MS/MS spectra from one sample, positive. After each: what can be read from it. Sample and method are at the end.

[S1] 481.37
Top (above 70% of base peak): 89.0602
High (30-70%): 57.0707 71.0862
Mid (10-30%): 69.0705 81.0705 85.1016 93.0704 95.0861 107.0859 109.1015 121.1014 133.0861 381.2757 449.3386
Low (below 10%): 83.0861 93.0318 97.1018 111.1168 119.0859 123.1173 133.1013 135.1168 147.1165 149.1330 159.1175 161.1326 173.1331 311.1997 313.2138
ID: Small ions: 159.1175 C12H15+, 119.0859 C9H11+, 109.1015 C8H13+, 107.0859 C8H11+, 95.0861 C7H11+, 93.0704 C7H9+, 89.0602 C4H9O2+, 85.1016 C6H13+. No formula scored well. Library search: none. Retention 8.2 min.

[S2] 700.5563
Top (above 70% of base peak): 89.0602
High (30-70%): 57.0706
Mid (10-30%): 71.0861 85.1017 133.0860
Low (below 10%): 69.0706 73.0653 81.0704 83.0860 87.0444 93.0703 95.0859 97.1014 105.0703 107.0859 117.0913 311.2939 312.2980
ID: Small ions: 97.1014 C7H13+, 95.0859 C7H11+, 89.0602 C4H9O2+, 87.0444 C4H7O2+, 85.1017 C6H13+, 83.0860 C6H11+, 81.0704 C6H9+, 73.0653 C4H9O+, 71.0861 C5H11+. No formula scored well. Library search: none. Retention 8.3 min.

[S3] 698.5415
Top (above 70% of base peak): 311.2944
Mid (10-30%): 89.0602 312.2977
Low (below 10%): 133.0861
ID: Small ions: 89.0602 C4H9O2+. No formula scored well. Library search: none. Retention 8.3 min.

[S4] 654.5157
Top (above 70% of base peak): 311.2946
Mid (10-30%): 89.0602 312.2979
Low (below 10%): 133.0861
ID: Small ions: 89.0602 C4H9O2+. No formula scored well. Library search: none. Retention 8.3 min.

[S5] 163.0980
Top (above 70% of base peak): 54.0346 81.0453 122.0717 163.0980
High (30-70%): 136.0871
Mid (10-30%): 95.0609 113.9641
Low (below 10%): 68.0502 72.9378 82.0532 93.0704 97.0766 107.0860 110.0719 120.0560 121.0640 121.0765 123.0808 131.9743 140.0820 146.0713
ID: Small ions: 136.0871 C7H10N3+, 123.0808 C8H11O+, 122.0717 C6H8N3+, 121.0765 C7H9N2+, 120.0560 C6H6N3+, 110.0719 C5H8N3+, 107.0860 C8H11+, 95.0609 C5H7N2+, 81.0453 C4H5N2+. No formula scored well. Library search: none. Retention 8.4 min.

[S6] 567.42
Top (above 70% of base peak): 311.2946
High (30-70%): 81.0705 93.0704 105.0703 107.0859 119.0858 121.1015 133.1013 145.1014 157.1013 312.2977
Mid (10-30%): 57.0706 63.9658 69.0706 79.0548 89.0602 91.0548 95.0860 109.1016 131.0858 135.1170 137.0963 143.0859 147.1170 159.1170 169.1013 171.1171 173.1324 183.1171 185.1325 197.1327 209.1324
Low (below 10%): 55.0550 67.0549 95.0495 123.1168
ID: Small ions: 173.1324 C13H17+, 171.1171 C13H15+, 169.1013 C13H13+, 159.1170 C12H15+, 157.1013 C12H13+, 147.1170 C11H15+, 145.1014 C11H13+, 143.0859 C11H11+, 137.0963 C9H13O+, 131.0858 C10H11+, 123.1168 C9H15+, 119.0858 C9H11+, 109.1016 C8H13+, 107.0859 C8H11+, 105.0703 C8H9+, 95.0860 C7H11+, 95.0495 C6H7O+, 93.0704 C7H9+, 91.0548 C7H7+, 89.0602 C4H9O2+, 81.0705 C6H9+, 79.0548 C6H7+. No formula scored well. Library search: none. Retention 8.4 min.

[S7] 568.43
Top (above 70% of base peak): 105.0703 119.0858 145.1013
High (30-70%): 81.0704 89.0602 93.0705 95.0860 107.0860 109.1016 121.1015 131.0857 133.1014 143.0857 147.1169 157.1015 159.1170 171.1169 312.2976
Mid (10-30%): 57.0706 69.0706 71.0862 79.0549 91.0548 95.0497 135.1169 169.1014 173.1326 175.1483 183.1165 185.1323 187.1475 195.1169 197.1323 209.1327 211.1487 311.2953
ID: Small ions: 173.1326 C13H17+, 171.1169 C13H15+, 169.1014 C13H13+, 159.1170 C12H15+, 157.1015 C12H13+, 147.1169 C11H15+, 145.1013 C11H13+, 143.0857 C11H11+, 131.0857 C10H11+, 119.0858 C9H11+, 109.1016 C8H13+, 107.0860 C8H11+, 105.0703 C8H9+, 95.0860 C7H11+, 95.0497 C6H7O+, 93.0705 C7H9+, 91.0548 C7H7+, 89.0602 C4H9O2+, 81.0704 C6H9+. No formula scored well. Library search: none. Retention 8.4 min.

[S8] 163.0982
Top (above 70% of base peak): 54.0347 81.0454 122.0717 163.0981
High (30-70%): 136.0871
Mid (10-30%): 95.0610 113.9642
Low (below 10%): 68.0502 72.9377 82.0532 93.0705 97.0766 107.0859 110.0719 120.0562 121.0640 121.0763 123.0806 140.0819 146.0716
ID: Small ions: 146.0716 C8H8N3+, 136.0871 C7H10N3+, 123.0806 C8H11O+, 122.0717 C6H8N3+, 121.0763 C7H9N2+, 120.0562 C6H6N3+, 107.0859 C8H11+, 95.0610 C5H7N2+. No formula scored well. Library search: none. Retention 8.4 min.

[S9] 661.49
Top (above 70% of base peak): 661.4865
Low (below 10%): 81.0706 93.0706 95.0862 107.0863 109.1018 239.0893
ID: Small ions: 109.1018 C8H13+, 95.0862 C7H11+. No formula scored well. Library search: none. Retention 8.4 min.

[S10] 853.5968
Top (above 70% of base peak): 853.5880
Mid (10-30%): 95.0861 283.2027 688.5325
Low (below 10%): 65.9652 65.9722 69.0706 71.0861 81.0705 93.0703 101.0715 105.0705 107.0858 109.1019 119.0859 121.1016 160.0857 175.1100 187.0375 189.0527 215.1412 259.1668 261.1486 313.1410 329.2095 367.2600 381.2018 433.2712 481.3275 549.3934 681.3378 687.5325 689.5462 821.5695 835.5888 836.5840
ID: Small ions: 119.0859 C9H11+, 107.0858 C8H11+, 105.0705 C8H9+, 101.0715 C4H9N2O+, 95.0861 C7H11+, 93.0703 C7H9+, 81.0705 C6H9+, 71.0861 C5H11+. No formula scored well. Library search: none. Retention 8.4 min.

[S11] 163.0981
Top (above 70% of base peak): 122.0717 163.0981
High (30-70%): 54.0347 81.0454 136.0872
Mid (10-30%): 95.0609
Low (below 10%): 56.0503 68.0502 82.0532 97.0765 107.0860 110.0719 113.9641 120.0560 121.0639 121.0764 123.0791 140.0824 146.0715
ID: Small ions: 136.0872 C7H10N3+, 122.0717 C6H8N3+, 121.0764 C7H9N2+, 120.0560 C6H6N3+, 107.0860 C8H11+, 95.0609 C5H7N2+. No formula scored well. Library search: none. Retention 8.5 min.

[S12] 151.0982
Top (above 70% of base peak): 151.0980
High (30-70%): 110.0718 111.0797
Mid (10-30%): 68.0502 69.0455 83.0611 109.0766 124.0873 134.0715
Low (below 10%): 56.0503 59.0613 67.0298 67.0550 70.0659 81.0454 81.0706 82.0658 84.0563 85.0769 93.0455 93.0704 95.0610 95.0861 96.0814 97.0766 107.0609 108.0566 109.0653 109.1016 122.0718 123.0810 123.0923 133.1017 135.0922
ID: Small ions: 134.0715 C7H8N3+, 124.0873 C6H10N3+, 123.0923 C7H11N2+, 122.0718 C6H8N3+, 110.0718 C5H8N3+, 109.1016 C8H13+, 109.0766 C6H9N2+, 109.0653 C7H9O+, 107.0609 C6H7N2+, 97.0766 C5H9N2+, 95.0861 C7H11+, 95.0610 C5H7N2+, 93.0704 C7H9+. No formula scored well. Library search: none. Retention 8.5 min.

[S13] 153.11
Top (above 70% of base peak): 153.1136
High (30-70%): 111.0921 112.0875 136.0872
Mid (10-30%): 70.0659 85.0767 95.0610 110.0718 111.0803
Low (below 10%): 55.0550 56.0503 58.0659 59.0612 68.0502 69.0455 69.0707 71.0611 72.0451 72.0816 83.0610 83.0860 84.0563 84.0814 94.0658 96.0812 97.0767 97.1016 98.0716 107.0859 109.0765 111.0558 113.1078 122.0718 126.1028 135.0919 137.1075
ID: No formula scored well. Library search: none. Retention 8.5 min.

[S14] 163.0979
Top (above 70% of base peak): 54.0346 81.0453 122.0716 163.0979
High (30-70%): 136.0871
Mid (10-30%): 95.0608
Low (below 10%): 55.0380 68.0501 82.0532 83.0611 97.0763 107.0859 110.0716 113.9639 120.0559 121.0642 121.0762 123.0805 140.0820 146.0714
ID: Small ions: 136.0871 C7H10N3+, 123.0805 C8H11O+, 122.0716 C6H8N3+, 121.0762 C7H9N2+, 120.0559 C6H6N3+, 107.0859 C8H11+, 95.0608 C5H7N2+, 81.0453 C4H5N2+. No formula scored well. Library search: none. Retention 8.5 min.

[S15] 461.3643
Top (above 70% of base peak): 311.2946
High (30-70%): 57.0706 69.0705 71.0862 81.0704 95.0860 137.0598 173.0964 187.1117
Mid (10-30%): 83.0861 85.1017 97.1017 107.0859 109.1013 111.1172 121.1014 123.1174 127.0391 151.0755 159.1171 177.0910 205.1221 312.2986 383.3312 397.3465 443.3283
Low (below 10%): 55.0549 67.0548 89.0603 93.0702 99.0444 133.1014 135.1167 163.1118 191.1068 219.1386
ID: Small ions: 159.1171 C12H15+, 127.0391 C6H7O3+, 123.1174 C9H15+, 111.1172 C8H15+, 109.1013 C8H13+, 107.0859 C8H11+, 99.0444 C5H7O2+, 97.1017 C7H13+, 95.0860 C7H11+, 93.0702 C7H9+, 89.0603 C4H9O2+, 85.1017 C6H13+, 83.0861 C6H11+, 81.0704 C6H9+, 69.0705 C5H9+, 67.0548 C5H7+. No formula scored well. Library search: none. Retention 8.6 min.

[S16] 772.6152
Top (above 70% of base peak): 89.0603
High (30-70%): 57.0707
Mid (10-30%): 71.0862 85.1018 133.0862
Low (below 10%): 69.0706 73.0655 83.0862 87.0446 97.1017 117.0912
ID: Small ions: 97.1017 C7H13+, 89.0603 C4H9O2+, 87.0446 C4H7O2+, 85.1018 C6H13+. No formula scored well. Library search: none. Retention 8.6 min.

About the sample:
Organism: Euphorbiaceae
MS platform: Q-Exactive Plus
Preparation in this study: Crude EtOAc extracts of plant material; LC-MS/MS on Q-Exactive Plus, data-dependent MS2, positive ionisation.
Sample: material: plant crude extract; setting: New Caledonia; method: Q-Exactive Plus, ddMS2, positive mode; extract: ethyl acetate
Project: New Caledonian Euphorbiaceae part2
